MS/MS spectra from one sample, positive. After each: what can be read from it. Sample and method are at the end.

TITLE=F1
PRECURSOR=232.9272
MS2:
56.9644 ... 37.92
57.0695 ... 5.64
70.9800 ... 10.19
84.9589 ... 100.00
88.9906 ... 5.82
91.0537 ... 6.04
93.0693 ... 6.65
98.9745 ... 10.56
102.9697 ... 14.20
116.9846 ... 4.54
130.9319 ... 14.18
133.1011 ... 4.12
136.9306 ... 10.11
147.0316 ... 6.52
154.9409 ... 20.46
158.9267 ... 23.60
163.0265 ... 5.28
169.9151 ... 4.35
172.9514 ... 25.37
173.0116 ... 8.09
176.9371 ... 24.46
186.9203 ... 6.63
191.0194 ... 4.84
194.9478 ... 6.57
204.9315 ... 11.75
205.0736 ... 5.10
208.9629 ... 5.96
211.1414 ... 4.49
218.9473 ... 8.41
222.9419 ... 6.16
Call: Reads as inorganic or metal-containing ion. Estimated probability 0.80. RT 17.4 min.

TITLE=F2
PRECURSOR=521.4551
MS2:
55.0539 ... 36.91 <C4H7+>
57.0694 ... 100.00 <C4H9+>
67.0537 ... 52.00 <C5H7+>
69.0693 ... 77.49 <C5H9+>
71.0849 ... 61.87 <C5H11+>
73.0462 ... 25.37
79.0537 ... 14.43 <C6H7+>
81.0692 ... 73.34 <C6H9+>
83.0848 ... 69.97 <C6H11+>
85.1005 ... 36.25 <C6H13+>
91.0565 ... 30.15
93.0691 ... 21.63 <C7H9+>
95.0848 ... 100.00 <C7H11+>
97.1004 ... 46.26 <C7H13+>
107.0846 ... 21.26 <C8H11+>
107.9660 ... 17.82
109.1003 ... 62.60 <C8H13+>
111.1161 ... 11.43 <C8H15+>
121.1003 ... 40.55 <C9H13+>
123.1160 ... 19.18 <C9H15+>
135.1161 ... 28.27 <C10H15+>
149.0438 ... 18.93
167.0544 ... 33.64
169.0511 ... 14.09
183.1731 ... 11.08 <C12H23O+>
211.2045 ... 13.72 <C14H27O+>
264.2679 ... 28.27
265.2706 ... 23.08
280.2624 ... 16.31
281.2659 ... 16.08
299.0602 ... 41.31
300.0611 ... 23.68
301.0587 ... 56.40
346.9738 ... 18.79
503.5002 ... 43.73
521.4546 ... 81.93 <C33H61O4+ precursor>
Call: Ion C33H61O4+, likely [M+H-H2O]+ of C33H62O5; structure open. Likely class: Glycerolipids. Estimated probability 0.89. RT 17.9 min.

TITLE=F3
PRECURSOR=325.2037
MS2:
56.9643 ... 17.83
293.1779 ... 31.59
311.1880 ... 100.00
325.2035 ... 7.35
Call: Formula candidates: C16H29N4OS+ (62% of fragment height). RT 17.3 min.

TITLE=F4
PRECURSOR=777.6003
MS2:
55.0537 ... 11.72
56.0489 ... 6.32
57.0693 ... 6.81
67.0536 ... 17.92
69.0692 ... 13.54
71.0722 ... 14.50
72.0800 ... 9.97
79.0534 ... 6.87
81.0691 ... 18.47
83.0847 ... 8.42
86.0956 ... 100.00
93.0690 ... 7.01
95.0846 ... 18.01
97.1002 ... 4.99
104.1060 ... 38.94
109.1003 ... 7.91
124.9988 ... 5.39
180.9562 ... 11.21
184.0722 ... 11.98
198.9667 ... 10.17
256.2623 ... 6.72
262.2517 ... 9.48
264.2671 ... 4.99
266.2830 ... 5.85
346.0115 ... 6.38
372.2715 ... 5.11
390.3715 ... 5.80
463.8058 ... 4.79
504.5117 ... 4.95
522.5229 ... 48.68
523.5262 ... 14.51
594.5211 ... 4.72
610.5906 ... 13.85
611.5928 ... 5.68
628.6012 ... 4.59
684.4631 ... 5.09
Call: By mass alone: 109.1003 C8H13+, 104.1060 C5H14NO+, 95.0846 C7H11+, 93.0690 C7H9+, 86.0956 C5H12N+, 83.0847 C6H11+, 81.0691 C6H9+, 79.0534 C6H7+, 72.0800 C4H10N+, 69.0692 C5H9+, 67.0536 C5H7+, 57.0693 C4H9+, 56.0489 C3H6N+, 55.0537 C4H7+. Commonly read as 104.1060 (choline), though other structures fit. RT 17.5 min.

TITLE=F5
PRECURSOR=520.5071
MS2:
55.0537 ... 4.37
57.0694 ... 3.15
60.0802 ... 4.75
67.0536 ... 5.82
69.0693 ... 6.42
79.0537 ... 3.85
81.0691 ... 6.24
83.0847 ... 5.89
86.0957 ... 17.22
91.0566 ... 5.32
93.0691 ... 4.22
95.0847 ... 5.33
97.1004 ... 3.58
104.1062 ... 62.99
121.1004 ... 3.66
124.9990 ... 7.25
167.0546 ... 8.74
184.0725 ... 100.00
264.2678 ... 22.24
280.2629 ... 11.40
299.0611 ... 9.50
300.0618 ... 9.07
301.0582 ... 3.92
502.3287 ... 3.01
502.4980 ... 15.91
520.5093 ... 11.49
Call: By mass alone: 104.1062 C5H14NO+, 95.0847 C7H11+, 86.0957 C5H12N+, 83.0847 C6H11+, 81.0691 C6H9+, 69.0693 C5H9+, 67.0536 C5H7+. Commonly read as 104.1062 (choline), though other structures fit. RT 17.6 min.

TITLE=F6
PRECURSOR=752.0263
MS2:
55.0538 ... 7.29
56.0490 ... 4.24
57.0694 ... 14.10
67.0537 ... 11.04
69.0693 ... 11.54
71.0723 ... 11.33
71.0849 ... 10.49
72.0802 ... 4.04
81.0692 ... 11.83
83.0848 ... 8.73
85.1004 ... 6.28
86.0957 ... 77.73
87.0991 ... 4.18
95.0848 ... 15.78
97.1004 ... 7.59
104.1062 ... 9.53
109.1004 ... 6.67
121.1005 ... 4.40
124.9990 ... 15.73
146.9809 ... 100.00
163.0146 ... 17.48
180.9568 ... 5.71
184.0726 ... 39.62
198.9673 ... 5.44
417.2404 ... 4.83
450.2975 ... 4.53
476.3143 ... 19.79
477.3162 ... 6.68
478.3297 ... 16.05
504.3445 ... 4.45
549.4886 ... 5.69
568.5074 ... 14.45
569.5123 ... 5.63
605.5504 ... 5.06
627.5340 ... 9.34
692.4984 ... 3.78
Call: By mass alone: 109.1004 C8H13+, 104.1062 C5H14NO+, 97.1004 C7H13+, 95.0848 C7H11+, 86.0957 C5H12N+, 85.1004 C6H13+, 83.0848 C6H11+, 81.0692 C6H9+, 71.0849 C5H11+, 69.0693 C5H9+, 67.0537 C5H7+, 57.0694 C4H9+, 55.0538 C4H7+. RT 17.3 min.

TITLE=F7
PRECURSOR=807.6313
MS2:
60.0803 ... 3.21
86.0957 ... 14.36 <C5H12N+>
124.9990 ... 8.04
184.0725 ... 100.00
185.0759 ... 12.16
Call: Best ion formula, uncertain: C45H89N2NaO6P+. A better scan would help confirm this. Estimated probability 0.90. RT 17.3 min.

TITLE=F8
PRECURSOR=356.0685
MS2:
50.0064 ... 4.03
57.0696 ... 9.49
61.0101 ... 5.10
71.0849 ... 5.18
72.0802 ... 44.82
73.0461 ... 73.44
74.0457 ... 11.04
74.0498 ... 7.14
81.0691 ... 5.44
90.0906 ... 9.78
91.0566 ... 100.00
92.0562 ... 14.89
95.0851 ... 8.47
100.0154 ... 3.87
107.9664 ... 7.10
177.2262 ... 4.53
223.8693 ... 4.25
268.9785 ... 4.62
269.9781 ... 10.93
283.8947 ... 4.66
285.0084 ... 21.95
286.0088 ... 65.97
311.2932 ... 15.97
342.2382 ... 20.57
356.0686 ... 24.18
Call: By mass alone: 95.0851 C7H11+, 90.0906 C4H12NO+, 81.0691 C6H9+, 72.0802 C4H10N+, 71.0849 C5H11+, 57.0696 C4H9+. RT 18.0 min.

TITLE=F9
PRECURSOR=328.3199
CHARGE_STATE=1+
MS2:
56.9644 ... 10.00
57.0695 ... 14.11 <C4H9+>
71.0852 ... 6.87 <C5H11+>
72.0802 ... 100.00 <C4H10N+>
84.9589 ... 33.59
85.1003 ... 3.94
90.0906 ... 24.33 <C4H12NO+>
102.9697 ... 4.48
127.0389 ... 4.09
158.9269 ... 3.70
249.9170 ... 9.83
255.9179 ... 6.62
267.9275 ... 17.29
283.0285 ... 4.41
283.2618 ... 50.39 <C18H35O2+ loss of C2H7N>
296.1965 ... 6.56
297.0449 ... 9.03
314.2075 ... 30.69
328.3195 ... 18.54 <C20H42NO2+ precursor>
Call: Best ion formula, uncertain: C20H42NO2+. This spectrum alone may not be enough to confirm it. Estimated probability 0.78. RT 17.8 min.
Structure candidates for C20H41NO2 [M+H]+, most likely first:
  1-(dimethylamino)ethyl hexadecanoate, CCCCCCCCCCCCCCCC(=O)OC(C)N(C)C 13%
  2-(dimethylamino)ethyl hexadecanoate, CCCCCCCCCCCCCCCC(=O)OCCN(C)C 10%
  other 77%

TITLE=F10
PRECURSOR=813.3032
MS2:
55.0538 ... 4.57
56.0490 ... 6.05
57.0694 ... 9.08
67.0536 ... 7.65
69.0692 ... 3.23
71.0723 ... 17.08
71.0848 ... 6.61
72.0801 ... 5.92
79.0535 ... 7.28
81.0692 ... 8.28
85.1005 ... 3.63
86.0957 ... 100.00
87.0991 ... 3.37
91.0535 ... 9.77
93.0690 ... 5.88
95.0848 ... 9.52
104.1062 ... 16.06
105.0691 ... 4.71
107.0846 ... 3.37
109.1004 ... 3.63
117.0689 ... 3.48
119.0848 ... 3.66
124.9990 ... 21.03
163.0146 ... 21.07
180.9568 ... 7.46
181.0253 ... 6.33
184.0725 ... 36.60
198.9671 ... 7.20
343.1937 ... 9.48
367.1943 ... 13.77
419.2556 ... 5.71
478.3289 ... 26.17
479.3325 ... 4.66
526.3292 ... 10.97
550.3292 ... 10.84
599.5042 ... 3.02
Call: By mass alone: 104.1062 C5H14NO+, 95.0848 C7H11+, 93.0690 C7H9+, 91.0535 C7H7+, 86.0957 C5H12N+, 81.0692 C6H9+, 79.0535 C6H7+, 72.0801 C4H10N+, 71.0848 C5H11+, 67.0536 C5H7+, 57.0694 C4H9+, 56.0490 C3H6N+. Commonly read as 104.1062 (choline), though other structures fit. RT 17.4 min.

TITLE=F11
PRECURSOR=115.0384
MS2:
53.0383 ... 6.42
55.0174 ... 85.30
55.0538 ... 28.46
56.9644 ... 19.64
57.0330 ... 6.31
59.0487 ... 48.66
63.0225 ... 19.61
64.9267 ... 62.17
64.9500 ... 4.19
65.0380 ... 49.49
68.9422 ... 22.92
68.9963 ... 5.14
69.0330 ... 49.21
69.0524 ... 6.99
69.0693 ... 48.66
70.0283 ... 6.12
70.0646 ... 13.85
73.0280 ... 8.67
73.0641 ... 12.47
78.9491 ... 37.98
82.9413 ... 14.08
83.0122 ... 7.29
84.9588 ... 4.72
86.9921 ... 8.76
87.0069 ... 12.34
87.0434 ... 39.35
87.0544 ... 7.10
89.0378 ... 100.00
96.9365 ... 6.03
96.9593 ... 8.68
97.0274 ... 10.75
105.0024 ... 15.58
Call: Mass differences fit CO to 87.0434, C2H4 to 87.0069, CH2O2 to 69.0330, C2H4O2 to 55.0174. By mass alone: 97.0274 C5H5O2+, 87.0434 C4H7O2+, 87.0069 C3H3O3+, 83.0122 C4H3O2+, 73.0280 C3H5O2+, 70.0283 C3H4NO+, 69.0330 C4H5O+, 65.0380 C5H5+, 63.0225 C5H3+, 59.0487 C3H7O+, 57.0330 C3H5O+, 55.0538 C4H7+, 55.0174 C3H3O+, 53.0383 C4H5+. RT 18.4 min.

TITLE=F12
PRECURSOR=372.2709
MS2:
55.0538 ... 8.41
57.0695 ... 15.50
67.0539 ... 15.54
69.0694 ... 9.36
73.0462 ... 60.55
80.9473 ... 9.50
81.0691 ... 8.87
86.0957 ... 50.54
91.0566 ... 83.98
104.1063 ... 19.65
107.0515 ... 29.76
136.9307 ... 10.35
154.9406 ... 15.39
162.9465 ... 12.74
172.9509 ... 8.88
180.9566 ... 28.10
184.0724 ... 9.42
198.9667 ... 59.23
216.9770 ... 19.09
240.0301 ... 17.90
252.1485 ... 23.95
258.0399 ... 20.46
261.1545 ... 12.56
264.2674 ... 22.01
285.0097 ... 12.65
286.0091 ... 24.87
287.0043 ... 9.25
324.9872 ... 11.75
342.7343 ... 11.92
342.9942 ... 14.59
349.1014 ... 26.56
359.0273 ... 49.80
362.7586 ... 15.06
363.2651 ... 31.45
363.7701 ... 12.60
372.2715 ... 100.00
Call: By mass alone: 104.1063 C5H14NO+, 86.0957 C5H12N+, 81.0691 C6H9+, 69.0694 C5H9+, 67.0539 C5H7+, 57.0695 C4H9+, 55.0538 C4H7+. Commonly read as 104.1063 (choline), though other structures fit. RT 17.6 min.

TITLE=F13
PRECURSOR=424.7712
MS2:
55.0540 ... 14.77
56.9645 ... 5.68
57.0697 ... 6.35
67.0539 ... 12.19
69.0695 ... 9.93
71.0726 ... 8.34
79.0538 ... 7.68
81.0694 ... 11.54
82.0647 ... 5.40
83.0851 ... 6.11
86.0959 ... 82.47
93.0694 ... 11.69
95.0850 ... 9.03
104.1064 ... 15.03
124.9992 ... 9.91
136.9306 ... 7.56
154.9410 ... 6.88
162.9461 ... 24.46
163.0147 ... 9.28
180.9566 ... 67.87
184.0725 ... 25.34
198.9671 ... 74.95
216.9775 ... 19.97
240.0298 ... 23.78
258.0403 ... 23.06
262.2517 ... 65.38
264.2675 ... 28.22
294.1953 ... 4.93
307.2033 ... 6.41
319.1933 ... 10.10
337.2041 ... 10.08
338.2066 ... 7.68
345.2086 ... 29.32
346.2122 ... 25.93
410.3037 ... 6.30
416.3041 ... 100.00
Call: By mass alone: 104.1064 C5H14NO+, 95.0850 C7H11+, 93.0694 C7H9+, 86.0959 C5H12N+, 83.0851 C6H11+, 82.0647 C5H8N+, 81.0694 C6H9+, 79.0538 C6H7+, 69.0695 C5H9+, 67.0539 C5H7+, 57.0697 C4H9+, 55.0540 C4H7+. Commonly read as 104.1064 (choline), though other structures fit. RT 17.5 min.

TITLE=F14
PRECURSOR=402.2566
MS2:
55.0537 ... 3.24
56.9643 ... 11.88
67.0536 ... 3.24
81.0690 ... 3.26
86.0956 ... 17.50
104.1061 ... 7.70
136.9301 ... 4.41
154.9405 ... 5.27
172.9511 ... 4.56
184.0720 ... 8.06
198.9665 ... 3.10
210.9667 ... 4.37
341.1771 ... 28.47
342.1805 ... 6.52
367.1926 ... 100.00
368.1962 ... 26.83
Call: By mass alone: 104.1061 C5H14NO+, 86.0956 C5H12N+. RT 17.4 min.

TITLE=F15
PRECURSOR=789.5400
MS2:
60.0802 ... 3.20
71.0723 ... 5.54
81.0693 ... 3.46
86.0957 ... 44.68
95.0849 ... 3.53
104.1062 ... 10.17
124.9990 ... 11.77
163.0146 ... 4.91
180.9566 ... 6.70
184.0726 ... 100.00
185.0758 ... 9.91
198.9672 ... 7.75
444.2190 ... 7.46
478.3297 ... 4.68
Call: By mass alone: 104.1062 C5H14NO+, 86.0957 C5H12N+. RT 17.5 min.

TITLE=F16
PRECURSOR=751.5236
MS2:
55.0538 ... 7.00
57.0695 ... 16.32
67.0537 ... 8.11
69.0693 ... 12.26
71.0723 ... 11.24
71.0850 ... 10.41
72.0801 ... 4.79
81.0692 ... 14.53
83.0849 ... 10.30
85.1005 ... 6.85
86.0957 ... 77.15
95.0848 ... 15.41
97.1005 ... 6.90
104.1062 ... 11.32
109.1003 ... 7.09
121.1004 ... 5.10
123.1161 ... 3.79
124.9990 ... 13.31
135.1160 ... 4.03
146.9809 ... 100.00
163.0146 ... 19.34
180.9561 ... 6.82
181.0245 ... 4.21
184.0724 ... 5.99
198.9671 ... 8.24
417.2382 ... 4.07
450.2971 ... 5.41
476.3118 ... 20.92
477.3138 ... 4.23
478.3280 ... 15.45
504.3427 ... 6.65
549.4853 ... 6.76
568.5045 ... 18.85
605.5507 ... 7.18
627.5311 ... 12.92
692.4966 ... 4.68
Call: By mass alone: 121.1004 C9H13+, 109.1003 C8H13+, 104.1062 C5H14NO+, 97.1005 C7H13+, 95.0848 C7H11+, 86.0957 C5H12N+, 85.1005 C6H13+, 83.0849 C6H11+, 81.0692 C6H9+, 71.0850 C5H11+, 69.0693 C5H9+, 67.0537 C5H7+, 57.0695 C4H9+, 55.0538 C4H7+. RT 17.3 min.

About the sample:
Organism or sample type: Homo sapiens
Acquired on: Orbitrap Fusion Lumos
Material: plasma (NIST RM 8231 suite)
Extract: cold ethanol protein precipitation
Group: suite 2 material B
Method: C18 HSS T3, positive mode
Dataset: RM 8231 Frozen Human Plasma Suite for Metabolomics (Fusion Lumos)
